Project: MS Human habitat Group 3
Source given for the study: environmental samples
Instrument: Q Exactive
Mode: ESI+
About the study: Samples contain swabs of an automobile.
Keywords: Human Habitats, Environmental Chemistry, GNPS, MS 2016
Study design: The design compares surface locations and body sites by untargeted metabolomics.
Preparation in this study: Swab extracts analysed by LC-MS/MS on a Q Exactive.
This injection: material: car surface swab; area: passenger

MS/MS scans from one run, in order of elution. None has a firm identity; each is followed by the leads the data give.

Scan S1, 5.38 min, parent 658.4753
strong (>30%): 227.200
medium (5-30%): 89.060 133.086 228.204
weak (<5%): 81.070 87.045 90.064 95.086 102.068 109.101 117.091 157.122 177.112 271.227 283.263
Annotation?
Fragments: 227.200 C14H27O2+, 89.060 C4H9O2+. Tentatively CCCCCCCCCCCC(=O)OCCOCCOCCOCCOCCOCCOCCOCCOCCOCCO or a related isomer (C32H64O12, [M+NH4]+). Class: Fatty Acyls.
Chance of each structure for C32H64O12 [M+NH4]+: CCCCCCCCCCCC(=O)OCCOCCOCCOCCOCCOCCOCCOCCOCCOCCO: 0.69; something else: 0.31

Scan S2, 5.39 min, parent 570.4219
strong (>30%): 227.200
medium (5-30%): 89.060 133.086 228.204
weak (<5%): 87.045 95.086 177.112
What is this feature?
[M+NH4]+ of C28H56O10; probably CCCCCCCCCCCC(=O)OCCOCCOCCOCCOCCOCCOCCOCCO or a near isomer. Class: Fatty Acyls.
Chance of each structure for C28H56O10 [M+NH4]+: CCCCCCCCCCCC(=O)OCCOCCOCCOCCOCCOCCOCCOCCO: 0.76; something else: 0.24

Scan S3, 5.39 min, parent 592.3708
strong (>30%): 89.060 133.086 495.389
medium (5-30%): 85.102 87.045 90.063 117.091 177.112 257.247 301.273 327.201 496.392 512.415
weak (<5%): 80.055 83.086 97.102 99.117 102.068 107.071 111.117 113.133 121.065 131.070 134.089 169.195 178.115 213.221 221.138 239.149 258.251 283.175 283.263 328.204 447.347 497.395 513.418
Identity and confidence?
Fragments: 495.389 C26H55O8+, 177.112 C8H17O4+, 89.060 C4H9O2+, 85.102 C6H13+. Tentatively CCCCCCCCCCCCOCCOCCOCCOCCOCCOCCOCCOS(=O)(=O)O or a related isomer (C26H54O11S, [M+NH4]+). Class: Organic sulfuric acids and derivatives.
Chance of each structure for C26H54O11S [M+NH4]+: CCCCCCCCCCCCOCCOCCOCCOCCOCCOCCOCCOS(=O)(=O)O: 0.56; something else: 0.44

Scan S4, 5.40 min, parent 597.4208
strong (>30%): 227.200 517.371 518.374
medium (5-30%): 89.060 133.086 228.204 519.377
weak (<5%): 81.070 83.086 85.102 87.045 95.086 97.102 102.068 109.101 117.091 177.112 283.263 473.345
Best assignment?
Tentatively CCCCCCCCCCCC(=O)OCCOCCOCCOCCOCCOCCOCCOCCOCCO or a related isomer (C30H60O11, [M+H]+).

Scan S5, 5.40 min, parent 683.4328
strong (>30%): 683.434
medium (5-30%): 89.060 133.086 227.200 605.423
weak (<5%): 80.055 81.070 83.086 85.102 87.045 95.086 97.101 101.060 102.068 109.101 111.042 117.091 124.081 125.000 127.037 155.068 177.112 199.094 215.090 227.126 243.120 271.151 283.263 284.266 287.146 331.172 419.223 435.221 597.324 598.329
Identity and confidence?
Ion formula C35H64NaO11+; adduct and structure open. This ion alone may not settle the call.

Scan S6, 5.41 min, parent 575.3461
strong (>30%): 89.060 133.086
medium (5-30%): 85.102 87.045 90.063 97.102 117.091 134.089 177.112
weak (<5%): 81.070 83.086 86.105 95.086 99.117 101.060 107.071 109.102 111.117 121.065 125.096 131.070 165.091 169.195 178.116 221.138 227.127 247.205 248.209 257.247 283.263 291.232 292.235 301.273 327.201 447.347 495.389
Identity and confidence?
Fragment formulas: 177.112 C8H17O4+, 89.060 C4H9O2+. Tentatively CCCCCCCCCCCCOCCOCCOCCOCCOCCOCCOCCOS(=O)(=O)O or a related isomer (C26H54O11S, [M+H]+). Class: Organic sulfuric acids and derivatives.
Chance of each structure for C26H54O11S [M+H]+: CCCCCCCCCCCCOCCOCCOCCOCCOCCOCCOCCOS(=O)(=O)O: 0.60; something else: 0.40

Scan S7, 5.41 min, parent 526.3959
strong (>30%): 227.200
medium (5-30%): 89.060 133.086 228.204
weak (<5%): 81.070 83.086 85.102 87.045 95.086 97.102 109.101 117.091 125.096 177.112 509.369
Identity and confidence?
Fragment formulas: 227.200 C14H27O2+, 89.060 C4H9O2+. [M+NH4]+ of C26H52O9; probably CCCCCCCCCCCC(=O)OCCOCCOCCOCCOCCOCCOCCO or a near isomer. Class: Fatty Acyls.
Chance of each structure for C26H52O9 [M+NH4]+: CCCCCCCCCCCC(=O)OCCOCCOCCOCCOCCOCCOCCO: 0.73; something else: 0.27

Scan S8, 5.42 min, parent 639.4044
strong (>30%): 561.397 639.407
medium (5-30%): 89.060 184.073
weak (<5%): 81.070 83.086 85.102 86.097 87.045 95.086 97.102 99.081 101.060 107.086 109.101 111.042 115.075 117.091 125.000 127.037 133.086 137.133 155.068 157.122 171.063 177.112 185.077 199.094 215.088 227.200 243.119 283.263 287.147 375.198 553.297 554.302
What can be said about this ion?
Main product ions: 553.297 C27H46NaO10+, 283.263 C18H35O2+, 227.200 C14H27O2+, 89.060 C4H9O2+. Ion C33H60NaO10+, likely [M+Na]+ of C33H60O10; structure open.

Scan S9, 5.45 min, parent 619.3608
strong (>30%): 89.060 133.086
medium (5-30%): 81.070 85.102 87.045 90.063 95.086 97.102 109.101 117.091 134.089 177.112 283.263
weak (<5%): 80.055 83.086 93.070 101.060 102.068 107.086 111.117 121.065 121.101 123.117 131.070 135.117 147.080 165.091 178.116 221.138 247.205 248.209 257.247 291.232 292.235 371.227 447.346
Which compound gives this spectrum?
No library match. No confident formula. Fragments with one fitting formula: 95.086 C7H11+, 89.060 C4H9O2+, 87.045 C4H7O2+, 85.102 C6H13+, 81.070 C6H9+. Often a marker: 89.060 (polyethylene glycol unit); isomers are possible.

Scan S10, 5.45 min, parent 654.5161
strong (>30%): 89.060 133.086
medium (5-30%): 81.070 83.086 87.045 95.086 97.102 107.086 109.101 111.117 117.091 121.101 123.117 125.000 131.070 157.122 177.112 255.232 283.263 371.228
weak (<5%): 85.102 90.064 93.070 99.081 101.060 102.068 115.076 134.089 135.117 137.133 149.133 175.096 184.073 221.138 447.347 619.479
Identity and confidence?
Best ion formula, uncertain: C34H72NO10+.
Chance of each structure for C34H68O10 [M+NH4]+: CCCCCCCCCCCCCCCCCC(=O)OCCOCCOCCOCCOCCOCCOCCOCCO: 0.43; something else: 0.57

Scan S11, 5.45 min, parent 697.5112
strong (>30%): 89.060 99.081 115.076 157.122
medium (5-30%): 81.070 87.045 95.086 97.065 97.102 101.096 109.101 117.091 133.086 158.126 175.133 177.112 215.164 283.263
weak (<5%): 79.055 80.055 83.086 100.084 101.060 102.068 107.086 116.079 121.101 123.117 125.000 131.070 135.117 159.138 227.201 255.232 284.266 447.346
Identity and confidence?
Best ion formula, uncertain: C36H73O12+.
Chance of each structure for C36H72O12 [M+H]+: C=CCOCC(C)OCC(C)OCC(C)OCC(C)OCC(C)OCC(C)OCC(C)OCC(C)OCC(C)OCC(C)OCC(C)O (in silico): 0.12; something else: 0.88

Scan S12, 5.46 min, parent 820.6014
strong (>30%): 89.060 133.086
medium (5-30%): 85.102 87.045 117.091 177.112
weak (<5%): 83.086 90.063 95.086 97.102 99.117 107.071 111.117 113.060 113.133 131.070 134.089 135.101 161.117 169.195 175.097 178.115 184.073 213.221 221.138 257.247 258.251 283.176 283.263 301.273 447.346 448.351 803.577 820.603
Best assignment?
Tentatively CCCCCCCCCCCCOCCOCCOCCOCCOCCOCCOCCOCCOCCOCCOCCOCCOCCOCCO or a related isomer (C40H82O15, [M+NH4]+). Class: Organooxygen compounds.
Chance of each structure for C40H82O15 [M+NH4]+: CCCCCCCCCCCCOCCOCCOCCOCCOCCOCCOCCOCCOCCOCCOCCOCCOCCOCCO: 0.55; something else: 0.45

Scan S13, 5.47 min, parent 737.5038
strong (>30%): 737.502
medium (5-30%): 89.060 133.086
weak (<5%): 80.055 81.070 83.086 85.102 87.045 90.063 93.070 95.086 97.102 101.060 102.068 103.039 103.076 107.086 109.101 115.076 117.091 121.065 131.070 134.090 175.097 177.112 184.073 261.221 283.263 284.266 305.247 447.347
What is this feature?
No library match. Tentative formulas, best first: C38H73O13+ (90% of fragment height). Fragments with one fitting formula: 117.091 C6H13O2+, 101.060 C5H9O2+, 89.060 C4H9O2+, 87.045 C4H7O2+, 85.102 C6H13+. Often a marker: 89.060 (polyethylene glycol unit); isomers are possible.

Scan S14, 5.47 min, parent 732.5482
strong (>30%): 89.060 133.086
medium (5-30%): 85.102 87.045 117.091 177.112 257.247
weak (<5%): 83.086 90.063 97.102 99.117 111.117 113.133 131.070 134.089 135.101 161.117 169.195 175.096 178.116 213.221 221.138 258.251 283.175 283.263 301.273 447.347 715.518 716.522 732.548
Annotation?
Assigned ions: 177.112 C8H17O4+, 89.060 C4H9O2+, 87.045 C4H7O2+, 85.102 C6H13+. Tentatively CCCCCCCCCCCCOCCOCCOCCOCCOCCOCCOCCOCCOCCOCCOCCOCCO or a related isomer (C36H74O13, [M+NH4]+). Class: Organooxygen compounds.
Chance of each structure for C36H74O13 [M+NH4]+: CCCCCCCCCCCCOCCOCCOCCOCCOCCOCCOCCOCCOCCOCCOCCOCCO: 0.55; something else: 0.45

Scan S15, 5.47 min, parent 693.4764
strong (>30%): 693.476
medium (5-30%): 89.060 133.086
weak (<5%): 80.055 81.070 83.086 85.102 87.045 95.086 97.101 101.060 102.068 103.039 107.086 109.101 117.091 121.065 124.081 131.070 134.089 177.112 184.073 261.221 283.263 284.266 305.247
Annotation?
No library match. Tentative formulas, best first: C36H69O12+ (93% of fragment height). Fragments with one fitting formula: 117.091 C6H13O2+, 95.086 C7H11+, 89.060 C4H9O2+, 87.045 C4H7O2+, 85.102 C6H13+. Often a marker: 89.060 (polyethylene glycol unit); isomers are possible.

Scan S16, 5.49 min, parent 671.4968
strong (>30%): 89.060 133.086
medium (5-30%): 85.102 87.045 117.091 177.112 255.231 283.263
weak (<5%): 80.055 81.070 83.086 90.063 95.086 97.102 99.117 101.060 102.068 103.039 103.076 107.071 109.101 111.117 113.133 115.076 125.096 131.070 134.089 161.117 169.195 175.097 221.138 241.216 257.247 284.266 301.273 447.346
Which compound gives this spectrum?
Peaks explained: 177.112 C8H17O4+, 89.060 C4H9O2+, 87.045 C4H7O2+, 85.102 C6H13+. Best ion formula, uncertain: C34H71O12+. Class: Organooxygen compounds.
